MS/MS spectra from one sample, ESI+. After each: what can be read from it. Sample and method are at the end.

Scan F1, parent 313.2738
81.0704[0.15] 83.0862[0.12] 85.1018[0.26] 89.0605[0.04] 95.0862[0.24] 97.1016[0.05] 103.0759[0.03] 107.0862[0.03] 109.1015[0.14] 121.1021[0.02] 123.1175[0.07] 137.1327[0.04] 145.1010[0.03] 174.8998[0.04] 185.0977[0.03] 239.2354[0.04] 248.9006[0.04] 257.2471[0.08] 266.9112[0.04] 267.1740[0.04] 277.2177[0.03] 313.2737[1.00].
Probably MG 16:0, C19H38O4, as [M+H-H2O]+. (p = 0.71). Elutes at 9.5 min.
Peak assignments: 313.2737: C19H37O3+ (precursor) | 145.1010: C11H13+ | 137.1327: C10H17+ | 123.1175: C9H15+ | 121.1021: C9H13+ | 109.1015: C8H13+ | 107.0862: C8H11+ | 103.0759: C5H11O2+ | 97.1016: C7H13+ | 95.0862: C7H11+ | 85.1018: C6H13+ | 83.0862: C6H11+ | 81.0704: C6H9+

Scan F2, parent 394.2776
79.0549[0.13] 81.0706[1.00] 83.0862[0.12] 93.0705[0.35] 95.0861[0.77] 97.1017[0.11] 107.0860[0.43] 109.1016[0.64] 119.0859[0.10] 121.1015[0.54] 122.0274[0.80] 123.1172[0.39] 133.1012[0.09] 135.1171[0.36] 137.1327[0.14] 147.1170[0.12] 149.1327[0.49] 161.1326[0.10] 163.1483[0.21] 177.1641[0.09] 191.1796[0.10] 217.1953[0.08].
Tentatively S-geranylgeranyl-cysteine, CC(C)=CCCC(C)=CCCC(C)=CCCC(C)=CCSCC(N)C(=O)O (C23H39NO2S, [M+H]+). Class: Prenol lipids. (p = 0.59). Elutes at 9.5 min.
Candidates for C23H39NO2S [M+H]+, with the chance of each: S-geranylgeranyl-cysteine, CC(C)=CCCC(C)=CCCC(C)=CCCC(C)=CCSCC(N)C(=O)O 0.59 | CC(C)=CCCC(C)=CCC(C=C(C)CCC=C(C)C)SCC(N)C(=O)O 0.06 | CC(C)=CCCC(C)=CCCC(C)=CCCC(C)=CCNC(CS)C(=O)O 0.05 | CC(C)=CCCC(C)=CCCC(C)=CCCC(C)=CCOC(=O)C(N)CS 0.03 | none of these 0.27
Peak assignments: 217.1953: C16H25+ | 191.1796: C14H23+ | 177.1641: C13H21+ | 163.1483: C12H19+ | 161.1326: C12H17+ | 149.1327: C11H17+ | 147.1170: C11H15+ | 137.1327: C10H17+ | 135.1171: C10H15+ | 133.1012: C10H13+ | 123.1172: C9H15+ | 122.0274: C3H8NO2S+ | 121.1015: C9H13+ | 119.0859: C9H11+ | 109.1016: C8H13+ | 107.0860: C8H11+ | 97.1017: C7H13+ | 95.0861: C7H11+ | 93.0705: C7H9+ | 83.0862: C6H11+ | 81.0706: C6H9+ | 79.0549: C6H7+

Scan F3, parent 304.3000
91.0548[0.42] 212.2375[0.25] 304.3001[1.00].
Benzododecinium, CCCCCCCCCCCC[N+](C)(C)Cc1ccccc1 or a close isomer (C21H38N, [M]+). Class: Benzene and substituted derivatives. (p = 0.97). Elutes at 9.5 min.
Candidates for C21H38N [M]+, with the chance of each: Benzododecinium, CCCCCCCCCCCC[N+](C)(C)Cc1ccccc1 0.97 | none of these 0.03
Peak assignments: 304.3001: C21H38N+ (precursor) | 212.2375: C14H30N+ (C7H8 lost) | 91.0548: C7H7+

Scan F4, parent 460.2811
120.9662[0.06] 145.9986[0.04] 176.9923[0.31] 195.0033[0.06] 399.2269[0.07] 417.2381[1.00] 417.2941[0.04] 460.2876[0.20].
A weak lead: LPE O-16:1, C21H44NO6P, [M+Na]+. (p = 0.54). Elutes at 9.5 min.
Peak assignments: 417.2381: C19H39NaO6P+ (C2H5N lost) | 399.2269: C19H37NaO5P+ (C2H7NO lost) | 195.0033: C3H9NaO6P+ | 176.9923: C3H7NaO5P+

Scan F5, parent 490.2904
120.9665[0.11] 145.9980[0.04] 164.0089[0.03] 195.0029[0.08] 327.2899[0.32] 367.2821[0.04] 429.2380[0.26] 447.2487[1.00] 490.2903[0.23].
A weak lead: LPE 17:0, C22H46NO7P, [M+Na]+. (p = 0.97). Elutes at 9.5 min.
Peak assignments: 490.2903: C22H46NNaO7P+ (precursor) | 447.2487: C20H41NaO7P+ (C2H5N lost) | 429.2380: C20H39NaO6P+ (C2H7NO lost) | 327.2899: C20H39O3+ | 195.0029: C3H9NaO6P+

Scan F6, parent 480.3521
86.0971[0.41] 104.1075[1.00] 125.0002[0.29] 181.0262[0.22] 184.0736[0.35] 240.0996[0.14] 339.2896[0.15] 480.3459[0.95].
Low-mass fragments fit 104.1075 C5H14NO+, 86.0971 C5H12N+. Commonly read as 104.1075 (choline), though other structures fit. No formula scored well. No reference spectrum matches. Elutes at 9.6 min.

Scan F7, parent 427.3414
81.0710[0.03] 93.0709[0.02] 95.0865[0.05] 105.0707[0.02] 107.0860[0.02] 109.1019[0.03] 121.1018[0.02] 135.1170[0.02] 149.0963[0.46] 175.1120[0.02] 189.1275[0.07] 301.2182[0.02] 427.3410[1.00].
Best ion formula, uncertain: C25H47O5+. This ion alone may not settle the call. (p = 0.58). Elutes at 9.6 min.
Peak assignments: 427.3410: C25H47O5+ (precursor) | 189.1275: C13H17O+ | 175.1120: C12H15O+ | 149.0963: C10H13O+ | 135.1170: C10H15+ | 121.1018: C9H13+ | 109.1019: C8H13+ | 107.0860: C8H11+ | 105.0707: C8H9+ | 95.0865: C7H11+ | 81.0710: C6H9+

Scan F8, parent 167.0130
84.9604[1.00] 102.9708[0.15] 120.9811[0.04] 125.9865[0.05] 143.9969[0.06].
Reads as inorganic or metal-containing ion. (p = 0.80). Elutes at 9.6 min.

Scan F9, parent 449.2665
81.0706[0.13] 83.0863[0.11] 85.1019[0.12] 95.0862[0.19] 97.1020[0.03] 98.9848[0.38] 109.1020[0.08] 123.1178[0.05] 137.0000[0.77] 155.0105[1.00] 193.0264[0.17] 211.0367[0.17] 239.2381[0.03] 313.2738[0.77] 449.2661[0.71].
Low-mass fragments fit 109.1020 C8H13+, 95.0862 C7H11+, 85.1019 C6H13+, 83.0863 C6H11+, 81.0706 C6H9+. Candidate ion formulas, none certain: C22H42O7P+ (score 0.45, explains 92%). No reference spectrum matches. Elutes at 9.6 min.

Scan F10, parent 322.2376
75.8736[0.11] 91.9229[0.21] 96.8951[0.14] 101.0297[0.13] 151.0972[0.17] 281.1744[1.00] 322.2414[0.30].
Best ion formula, uncertain: C19H32NO3+. Elutes at 9.6 min.

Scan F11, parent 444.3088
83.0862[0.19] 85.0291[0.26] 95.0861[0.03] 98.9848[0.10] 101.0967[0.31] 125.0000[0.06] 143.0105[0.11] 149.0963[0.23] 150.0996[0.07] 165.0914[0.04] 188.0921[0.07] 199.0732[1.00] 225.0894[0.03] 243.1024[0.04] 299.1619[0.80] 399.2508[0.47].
Ion C20H47NO7P+, likely [M+NH4]+ of C20H43O7P; structure open. (p = 0.82). Elutes at 9.7 min.
Candidates for C20H43O7P [M+NH4]+, with the chance of each: CCCCCCOCCOP(=O)(OCCOCCCC)OCCOCCCC (in silico) 0.10 | none of these 0.90
Peak assignments: 399.2508: C18H40O7P+ (C2H7N lost) | 299.1619: C12H28O6P+ | 199.0732: C6H16O5P+ | 188.0921: C8H14NO4+ | 165.0914: C10H13O2+ | 149.0963: C10H13O+ | 143.0105: C2H8O5P+ | 125.0000: C2H6O4P+ | 101.0967: C6H13O+ | 98.9848: H4O4P+ | 85.0291: C4H5O2+ | 83.0862: C6H11+

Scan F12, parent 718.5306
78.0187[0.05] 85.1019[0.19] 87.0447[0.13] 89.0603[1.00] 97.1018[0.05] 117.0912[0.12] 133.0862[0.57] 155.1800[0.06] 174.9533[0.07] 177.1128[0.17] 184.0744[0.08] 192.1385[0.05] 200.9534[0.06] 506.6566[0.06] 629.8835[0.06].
Tentatively CCCCCCCCCCCOCCOCCOCCOCCOCCOCCOCCOCCOCCOCCOCCOCCO or a related isomer (C35H72O13, [M+NH4]+). Class: Organooxygen compounds. (p = 0.65). Elutes at 9.7 min.
Candidates for C35H72O13 [M+NH4]+, with the chance of each: CCCCCCCCCCCOCCOCCOCCOCCOCCOCCOCCOCCOCCOCCOCCOCCO 0.65 | none of these 0.35
Peak assignments: 192.1385: C12H18NO+ | 177.1128: C8H17O4+ | 155.1800: C11H23+ | 133.0862: C6H13O3+ | 117.0912: C6H13O2+ | 97.1018: C7H13+ | 89.0603: C4H9O2+ | 87.0447: C4H7O2+ | 85.1019: C6H13+

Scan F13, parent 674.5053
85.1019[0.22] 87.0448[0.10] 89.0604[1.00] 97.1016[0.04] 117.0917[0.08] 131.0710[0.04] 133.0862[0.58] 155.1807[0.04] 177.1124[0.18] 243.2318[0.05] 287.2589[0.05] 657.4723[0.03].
Tentatively CCCCCCCCCCCOCCOCCOCCOCCOCCOCCOCCOCCOCCOCCOCCO or a related isomer (C33H68O12, [M+NH4]+). Class: Organooxygen compounds. (p = 0.62). Elutes at 9.7 min.
Candidates for C33H68O12 [M+NH4]+, with the chance of each: CCCCCCCCCCCOCCOCCOCCOCCOCCOCCOCCOCCOCCOCCOCCO 0.62 | none of these 0.38
Peak assignments: 287.2589: C17H35O3+ | 243.2318: C15H31O2+ | 177.1124: C8H17O4+ | 133.0862: C6H13O3+ | 117.0917: C6H13O2+ | 89.0604: C4H9O2+ | 87.0448: C4H7O2+ | 85.1019: C6H13+

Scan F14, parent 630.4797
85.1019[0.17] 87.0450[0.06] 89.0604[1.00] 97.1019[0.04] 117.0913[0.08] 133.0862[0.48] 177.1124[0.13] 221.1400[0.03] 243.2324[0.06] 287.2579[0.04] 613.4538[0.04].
Tentatively CCCCCCCCCCCOCCOCCOCCOCCOCCOCCOCCOCCOCCOCCO or a related isomer (C31H64O11, [M+NH4]+). Class: Organooxygen compounds. (p = 0.58). Elutes at 9.7 min.
Candidates for C31H64O11 [M+NH4]+, with the chance of each: CCCCCCCCCCCOCCOCCOCCOCCOCCOCCOCCOCCOCCOCCO 0.58 | none of these 0.42
Peak assignments: 613.4538: C31H65O11+ (NH3 lost) | 287.2579: C17H35O3+ | 243.2324: C15H31O2+ | 177.1124: C8H17O4+ | 133.0862: C6H13O3+ | 117.0913: C6H13O2+ | 89.0604: C4H9O2+ | 87.0450: C4H7O2+ | 85.1019: C6H13+

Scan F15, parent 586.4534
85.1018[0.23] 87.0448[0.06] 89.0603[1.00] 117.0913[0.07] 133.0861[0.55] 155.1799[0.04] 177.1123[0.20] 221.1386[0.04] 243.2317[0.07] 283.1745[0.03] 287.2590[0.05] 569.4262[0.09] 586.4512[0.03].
Tentatively CCCCCCCCCCCOCCOCCOCCOCCOCCOCCOCCOCCOCCO or a related isomer (C29H60O10, [M+NH4]+). Class: Organooxygen compounds. (p = 0.60). Elutes at 9.7 min.
Candidates for C29H60O10 [M+NH4]+, with the chance of each: CCCCCCCCCCCOCCOCCOCCOCCOCCOCCOCCOCCOCCO 0.60 | none of these 0.40
Peak assignments: 586.4512: C29H64NO10+ (precursor) | 569.4262: C29H61O10+ (NH3 lost) | 287.2590: C17H35O3+ | 243.2317: C15H31O2+ | 221.1386: C10H21O5+ | 177.1123: C8H17O4+ | 155.1799: C11H23+ | 133.0861: C6H13O3+ | 117.0913: C6H13O2+ | 89.0603: C4H9O2+ | 87.0448: C4H7O2+ | 85.1018: C6H13+

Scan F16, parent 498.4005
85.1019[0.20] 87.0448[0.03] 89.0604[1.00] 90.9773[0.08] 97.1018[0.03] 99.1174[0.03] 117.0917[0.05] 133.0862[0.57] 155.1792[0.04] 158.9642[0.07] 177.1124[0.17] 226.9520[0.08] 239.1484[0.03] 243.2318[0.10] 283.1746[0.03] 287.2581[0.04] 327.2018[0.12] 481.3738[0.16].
Tentatively CCCCCCCCCCCOCCOCCOCCOCCOCCOCCOCCO or a related isomer (C25H52O8, [M+NH4]+). Class: Organooxygen compounds. (p = 0.55). Elutes at 9.8 min.
Candidates for C25H52O8 [M+NH4]+, with the chance of each: CCCCCCCCCCCOCCOCCOCCOCCOCCOCCOCCO 0.55 | none of these 0.45
Peak assignments: 481.3738: C25H53O8+ (NH3 lost) | 327.2018: C14H31O8+ | 243.2318: C15H31O2+ | 177.1124: C8H17O4+ | 133.0862: C6H13O3+ | 117.0917: C6H13O2+ | 89.0604: C4H9O2+ | 85.1019: C6H13+

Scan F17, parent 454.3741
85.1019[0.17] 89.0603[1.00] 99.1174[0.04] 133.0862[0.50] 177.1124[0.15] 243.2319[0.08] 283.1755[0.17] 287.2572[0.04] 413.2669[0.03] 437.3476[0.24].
Tentatively CCCCCCCCCCCOCCOCCOCCOCCOCCOCCO or a related isomer (C23H48O7, [M+NH4]+). Class: Organooxygen compounds. (p = 0.66). Elutes at 9.8 min.
Candidates for C23H48O7 [M+NH4]+, with the chance of each: CCCCCCCCCCCOCCOCCOCCOCCOCCOCCO 0.66 | none of these 0.34
Peak assignments: 437.3476: C23H49O7+ (NH3 lost) | 283.1755: C12H27O7+ | 243.2319: C15H31O2+ | 177.1124: C8H17O4+ | 133.0862: C6H13O3+ | 99.1174: C7H15+ | 89.0603: C4H9O2+ | 85.1019: C6H13+

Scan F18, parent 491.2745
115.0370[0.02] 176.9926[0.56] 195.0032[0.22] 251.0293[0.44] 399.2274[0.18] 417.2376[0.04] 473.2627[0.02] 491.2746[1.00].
Probably LPG O-16:1, C22H45O8P, as [M+Na]+. (p = 0.70). Elutes at 9.8 min.
Peak assignments: 491.2746: C22H45NaO8P+ (precursor) | 417.2376: C19H39NaO6P+ (C3H6O2 lost) | 399.2274: C19H37NaO5P+ (C3H8O3 lost) | 251.0293: C6H13NaO7P+ | 195.0032: C3H9NaO6P+ | 176.9926: C3H7NaO5P+ | 115.0370: C3H8NaO3+

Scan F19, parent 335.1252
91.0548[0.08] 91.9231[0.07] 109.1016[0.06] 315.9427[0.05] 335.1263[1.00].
Best ion formula, uncertain: C19H20NaO4+. (p = 0.54). Elutes at 9.8 min.
Candidates for C19H20O4 [M+Na]+, with the chance of each: Benzyl butyl phthalate, CCCCOC(=O)c1ccccc1C(=O)OCc1ccccc1 0.38 | none of these 0.62
Peak assignments: 335.1263: C19H20NaO4+ (precursor) | 109.1016: C8H13+ | 91.0548: C7H7+

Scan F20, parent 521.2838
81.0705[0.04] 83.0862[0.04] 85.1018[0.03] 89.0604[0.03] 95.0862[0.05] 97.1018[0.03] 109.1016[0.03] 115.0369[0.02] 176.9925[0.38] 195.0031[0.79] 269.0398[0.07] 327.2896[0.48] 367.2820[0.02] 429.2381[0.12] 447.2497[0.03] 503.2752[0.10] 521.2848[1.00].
A weak lead: LPG 17:0, C23H47O9P, [M+Na]+. This ion alone may not settle the call. (p = 0.57). Elutes at 9.8 min.
Peak assignments: 521.2848: C23H47NaO9P+ (precursor) | 503.2752: C23H45NaO8P+ (H2O lost) | 447.2497: C20H41NaO7P+ (C3H6O2 lost) | 429.2381: C20H39NaO6P+ (C3H8O3 lost) | 327.2896: C20H39O3+ | 195.0031: C3H9NaO6P+ | 176.9925: C3H7NaO5P+ | 95.0862: C7H11+ | 83.0862: C6H11+ | 81.0705: C6H9+

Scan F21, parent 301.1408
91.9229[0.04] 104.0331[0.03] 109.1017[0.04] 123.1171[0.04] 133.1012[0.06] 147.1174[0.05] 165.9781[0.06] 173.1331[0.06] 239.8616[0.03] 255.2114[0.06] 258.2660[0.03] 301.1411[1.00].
Best ion formula, uncertain: C16H22NaO4+. (p = 0.66). Elutes at 9.9 min.
Peak assignments: 301.1411: C16H22NaO4+ (precursor) | 173.1331: C13H17+ | 147.1174: C11H15+ | 133.1012: C10H13+ | 123.1171: C9H15+ | 109.1017: C8H13+

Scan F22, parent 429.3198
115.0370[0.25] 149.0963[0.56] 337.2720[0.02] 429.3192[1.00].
Ion C22H46NaO6+, likely [M+Na]+ of C22H46O6; structure open. (p = 0.74). Elutes at 9.9 min.
Peak assignments: 429.3192: C22H46NaO6+ (precursor) | 149.0963: C10H13O+ | 115.0370: C3H8NaO3+

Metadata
Species: Mus musculus
Mass spectrometer: Q Exactive
Time: day 75
Treatment: normal chow diet (control)
Extract: methanol-water (4:1)
Material: feces
Health: healthy
Method: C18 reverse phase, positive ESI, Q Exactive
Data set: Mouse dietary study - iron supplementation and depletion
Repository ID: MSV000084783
